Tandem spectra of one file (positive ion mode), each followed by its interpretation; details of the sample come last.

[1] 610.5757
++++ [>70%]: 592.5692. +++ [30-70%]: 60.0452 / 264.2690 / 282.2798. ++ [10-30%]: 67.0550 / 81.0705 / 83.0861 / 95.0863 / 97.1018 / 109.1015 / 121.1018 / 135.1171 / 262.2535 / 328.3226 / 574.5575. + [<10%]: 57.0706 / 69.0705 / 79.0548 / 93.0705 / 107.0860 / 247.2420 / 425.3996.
Likely the lipid Cer 38:1;O3 (C38H75NO4, [M+H]+). Observed at 13.8 min.
Assigned peaks: 592.5692 = C38H74NO3+ (H2O lost); 574.5575 = C38H72NO2+ (2 H2O lost); 425.3996 = C27H53O3+; 328.3226 = C20H42NO2+; 282.2798 = C18H36NO+; 264.2690 = C18H34N+; 262.2535 = C18H32N+; 135.1171 = C10H15+; 121.1018 = C9H13+; 109.1015 = C8H13+; 107.0860 = C8H11+; 97.1018 = C7H13+; 95.0863 = C7H11+; 93.0705 = C7H9+; 83.0861 = C6H11+; 81.0705 = C6H9+; 79.0548 = C6H7+; 69.0705 = C5H9+; 67.0550 = C5H7+; 60.0452 = C2H6NO+; 57.0706 = C4H9+

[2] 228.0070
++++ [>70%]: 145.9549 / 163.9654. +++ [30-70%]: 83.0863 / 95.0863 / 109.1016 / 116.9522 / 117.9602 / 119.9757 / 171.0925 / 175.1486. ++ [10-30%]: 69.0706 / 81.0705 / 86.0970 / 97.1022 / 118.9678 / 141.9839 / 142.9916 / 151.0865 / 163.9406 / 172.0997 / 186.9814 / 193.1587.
Unassigned. Observed at 13.8 min.

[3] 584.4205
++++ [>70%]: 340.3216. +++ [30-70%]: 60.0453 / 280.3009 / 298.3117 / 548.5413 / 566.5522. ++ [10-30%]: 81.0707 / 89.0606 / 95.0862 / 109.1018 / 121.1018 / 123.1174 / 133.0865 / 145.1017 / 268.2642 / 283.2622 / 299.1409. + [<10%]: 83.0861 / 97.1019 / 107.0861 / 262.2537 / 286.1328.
Low-mass fragments fit 145.1017 C11H13+, 133.0865 C6H13O3+, 123.1174 C9H15+, 121.1018 C9H13+, 109.1018 C8H13+, 107.0861 C8H11+, 97.1019 C7H13+, 95.0862 C7H11+, 83.0861 C6H11+, 81.0707 C6H9+. Observed at 13.8 min.

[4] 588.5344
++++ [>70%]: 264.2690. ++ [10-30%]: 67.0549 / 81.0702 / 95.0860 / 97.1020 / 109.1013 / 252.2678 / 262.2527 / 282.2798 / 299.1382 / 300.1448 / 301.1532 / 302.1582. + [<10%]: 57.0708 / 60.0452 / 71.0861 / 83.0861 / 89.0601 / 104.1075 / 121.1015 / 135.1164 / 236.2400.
Likely the lipid Cer 38:4;O2 (C38H69NO3, [M+H]+). Observed at 13.8 min.
Assigned peaks: 282.2798 = C18H36NO+; 264.2690 = C18H34N+; 135.1164 = C10H15+; 121.1015 = C9H13+; 109.1013 = C8H13+; 104.1075 = C5H14NO+; 97.1020 = C7H13+; 95.0860 = C7H11+; 83.0861 = C6H11+; 81.0702 = C6H9+; 71.0861 = C5H11+; 67.0549 = C5H7+; 60.0452 = C2H6NO+; 57.0708 = C4H9+

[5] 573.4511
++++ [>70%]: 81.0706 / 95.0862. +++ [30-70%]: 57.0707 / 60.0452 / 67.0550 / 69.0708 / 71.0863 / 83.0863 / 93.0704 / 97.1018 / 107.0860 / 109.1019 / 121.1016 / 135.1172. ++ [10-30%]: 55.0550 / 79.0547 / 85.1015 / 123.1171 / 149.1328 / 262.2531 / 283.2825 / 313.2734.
Low-mass fragments fit 149.1328 C11H17+, 135.1172 C10H15+, 123.1171 C9H15+, 121.1016 C9H13+, 109.1019 C8H13+, 107.0860 C8H11+, 97.1018 C7H13+, 95.0862 C7H11+, 93.0704 C7H9+, 85.1015 C6H13+, 83.0863 C6H11+, 81.0706 C6H9+, 79.0547 C6H7+, 71.0863 C5H11+, 67.0550 C5H7+. Observed at 13.8 min.

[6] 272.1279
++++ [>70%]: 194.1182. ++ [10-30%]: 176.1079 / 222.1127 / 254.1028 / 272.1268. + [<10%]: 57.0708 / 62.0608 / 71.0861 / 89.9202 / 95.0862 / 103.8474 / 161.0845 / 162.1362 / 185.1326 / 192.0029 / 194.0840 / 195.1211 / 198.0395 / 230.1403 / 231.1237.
Tentative composition C16H18NO3+. Observed at 13.8 min.

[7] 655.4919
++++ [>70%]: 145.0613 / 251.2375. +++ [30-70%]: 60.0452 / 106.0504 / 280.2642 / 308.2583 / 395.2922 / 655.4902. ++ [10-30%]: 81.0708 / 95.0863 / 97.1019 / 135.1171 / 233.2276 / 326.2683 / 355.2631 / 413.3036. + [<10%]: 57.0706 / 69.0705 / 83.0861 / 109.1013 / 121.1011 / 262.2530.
Low-mass fragments fit 145.0613 C5H9N2O3+, 135.1171 C10H15+, 109.1013 C8H13+, 106.0504 C3H8NO3+, 97.1019 C7H13+, 95.0863 C7H11+, 83.0861 C6H11+, 69.0705 C5H9+, 57.0706 C4H9+. Observed at 13.8 min.

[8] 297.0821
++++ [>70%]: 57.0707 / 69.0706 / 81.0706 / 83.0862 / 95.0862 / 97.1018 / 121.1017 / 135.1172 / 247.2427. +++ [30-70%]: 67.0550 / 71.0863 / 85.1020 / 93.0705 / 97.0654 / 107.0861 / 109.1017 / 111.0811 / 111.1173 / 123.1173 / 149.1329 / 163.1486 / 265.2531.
Low-mass fragments fit 97.0654 C6H9O+, 95.0862 C7H11+, 93.0705 C7H9+, 85.1020 C6H13+, 83.0862 C6H11+, 81.0706 C6H9+, 71.0863 C5H11+, 69.0706 C5H9+, 67.0550 C5H7+. Observed at 13.8 min.

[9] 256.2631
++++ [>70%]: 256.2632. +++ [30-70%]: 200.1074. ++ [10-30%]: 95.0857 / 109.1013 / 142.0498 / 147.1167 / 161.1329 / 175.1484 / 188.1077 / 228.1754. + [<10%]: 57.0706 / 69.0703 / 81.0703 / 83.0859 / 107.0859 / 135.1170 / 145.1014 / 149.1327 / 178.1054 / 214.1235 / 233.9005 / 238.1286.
Tentative composition C16H34NO+. This spectrum alone may not be enough to confirm it. Observed at 13.8 min.

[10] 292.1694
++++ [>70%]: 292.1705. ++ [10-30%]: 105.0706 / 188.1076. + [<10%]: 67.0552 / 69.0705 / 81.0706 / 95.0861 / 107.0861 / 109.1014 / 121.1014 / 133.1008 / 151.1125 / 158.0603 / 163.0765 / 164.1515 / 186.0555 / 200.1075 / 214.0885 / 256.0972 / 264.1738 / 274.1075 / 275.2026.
Tentative composition C20H22NO+. Observed at 13.8 min.
Assigned peaks: 292.1705 = C20H22NO+ (precursor); 200.1075 = C13H14NO+ (C7H8 lost); 188.1076 = C12H14NO+; 158.0603 = C10H8NO+; 151.1125 = C10H15O+; 133.1008 = C10H13+; 121.1014 = C9H13+; 109.1014 = C8H13+; 107.0861 = C8H11+; 105.0706 = C8H9+; 95.0861 = C7H11+; 81.0706 = C6H9+; 69.0705 = C5H9+; 67.0552 = C5H7+

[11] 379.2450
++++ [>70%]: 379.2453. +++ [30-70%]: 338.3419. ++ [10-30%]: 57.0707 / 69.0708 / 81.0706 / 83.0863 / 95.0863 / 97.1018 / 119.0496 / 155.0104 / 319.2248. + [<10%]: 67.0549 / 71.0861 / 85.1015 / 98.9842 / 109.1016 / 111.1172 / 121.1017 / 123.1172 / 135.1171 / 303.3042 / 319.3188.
Mass differences fit C2H4O2 to 319.2248. Low-mass fragments fit 135.1171 C10H15+, 123.1172 C9H15+, 121.1017 C9H13+, 111.1172 C8H15+, 109.1016 C8H13+, 97.1018 C7H13+, 95.0863 C7H11+, 85.1015 C6H13+, 83.0863 C6H11+, 81.0706 C6H9+, 71.0861 C5H11+, 67.0549 C5H7+. Observed at 13.8 min.

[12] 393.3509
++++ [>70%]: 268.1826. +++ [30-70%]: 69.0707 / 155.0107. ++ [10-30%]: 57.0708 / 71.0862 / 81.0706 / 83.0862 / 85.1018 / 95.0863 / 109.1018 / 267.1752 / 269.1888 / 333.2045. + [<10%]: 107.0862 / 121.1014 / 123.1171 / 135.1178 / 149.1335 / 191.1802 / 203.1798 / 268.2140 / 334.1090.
Tentative composition C29H45+. Another ion of the same compound would help confirm this. Observed at 13.8 min.
Assigned peaks: 203.1798 = C15H23+; 191.1802 = C14H23+; 149.1335 = C11H17+; 135.1178 = C10H15+; 123.1171 = C9H15+; 121.1014 = C9H13+; 109.1018 = C8H13+; 107.0862 = C8H11+; 95.0863 = C7H11+; 85.1018 = C6H13+; 83.0862 = C6H11+; 81.0706 = C6H9+; 71.0862 = C5H11+; 69.0707 = C5H9+; 57.0708 = C4H9+

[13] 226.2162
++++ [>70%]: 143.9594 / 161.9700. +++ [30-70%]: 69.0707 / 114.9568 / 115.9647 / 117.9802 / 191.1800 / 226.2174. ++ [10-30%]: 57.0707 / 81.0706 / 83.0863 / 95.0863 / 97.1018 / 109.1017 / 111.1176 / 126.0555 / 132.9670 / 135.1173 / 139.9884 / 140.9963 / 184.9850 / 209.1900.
Tentative composition C14H28NO+. Observed at 13.8 min.

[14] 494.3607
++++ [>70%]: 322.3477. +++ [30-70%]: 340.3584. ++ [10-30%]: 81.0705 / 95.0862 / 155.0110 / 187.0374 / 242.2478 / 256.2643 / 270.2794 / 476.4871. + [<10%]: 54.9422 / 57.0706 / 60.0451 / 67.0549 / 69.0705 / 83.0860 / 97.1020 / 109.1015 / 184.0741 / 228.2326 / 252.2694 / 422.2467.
Likely the lipid LPE O-20:1 (C25H52NO6P, [M+H]+). Observed at 13.8 min.
Assigned peaks: 340.3584 = C22H46NO+; 322.3477 = C22H44N+; 270.2794 = C17H36NO+; 256.2643 = C16H34NO+; 252.2694 = C17H34N+; 228.2326 = C14H30NO+; 187.0374 = C4H12O6P+; 184.0741 = C5H15NO4P+; 155.0110 = C3H8O5P+; 109.1015 = C8H13+; 97.1020 = C7H13+; 95.0862 = C7H11+; 83.0860 = C6H11+; 81.0705 = C6H9+; 69.0705 = C5H9+; 67.0549 = C5H7+; 60.0451 = C2H6NO+; 57.0706 = C4H9+

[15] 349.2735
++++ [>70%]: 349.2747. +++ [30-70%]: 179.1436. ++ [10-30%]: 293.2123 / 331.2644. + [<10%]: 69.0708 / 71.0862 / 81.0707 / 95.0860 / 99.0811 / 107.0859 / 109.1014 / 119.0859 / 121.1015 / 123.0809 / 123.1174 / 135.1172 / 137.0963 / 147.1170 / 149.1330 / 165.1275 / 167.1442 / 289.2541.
[M+H]+ of C22H36O3; a weak lead is 12,15-Epoxy-13,14-dimethyleicosa-10,12,14-trienoic acid, CCCCCc1oc(C=CCCCCCCCCC(=O)O)c(C)c1C or something close to it. Observed at 13.8 min.
Assigned peaks: 349.2747 = C22H37O3+ (precursor); 331.2644 = C22H35O2+ (H2O lost); 293.2123 = C18H29O3+ (C4H8 lost); 289.2541 = C20H33O+ (C2H4O2 lost); 179.1436 = C12H19O+; 167.1442 = C11H19O+; 149.1330 = C11H17+; 135.1172 = C10H15+; 123.1174 = C9H15+; 123.0809 = C8H11O+; 121.1015 = C9H13+; 109.1014 = C8H13+; 107.0859 = C8H11+; 99.0811 = C6H11O+; 95.0860 = C7H11+; 81.0707 = C6H9+; 71.0862 = C5H11+; 69.0708 = C5H9+
Chance of each structure for C22H36O3 [M+H]+: 0.50 12,15-Epoxy-13,14-dimethyleicosa-10,12,14-trienoic acid, CCCCCc1oc(C=CCCCCCCCCC(=O)O)c(C)c1C; 0.50 something else

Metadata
Source given for the study: cereal vinegar sediment (food)
Mass spectrometer: Q Exactive HF-X
Preparation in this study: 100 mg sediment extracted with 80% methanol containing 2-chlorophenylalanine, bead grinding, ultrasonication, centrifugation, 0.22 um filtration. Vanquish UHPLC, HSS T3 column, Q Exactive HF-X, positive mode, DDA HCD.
Extract: 80% methanol
Material: cereal vinegar sediment
Method: positive mode, HSS T3, Q Exactive HF-X
Study: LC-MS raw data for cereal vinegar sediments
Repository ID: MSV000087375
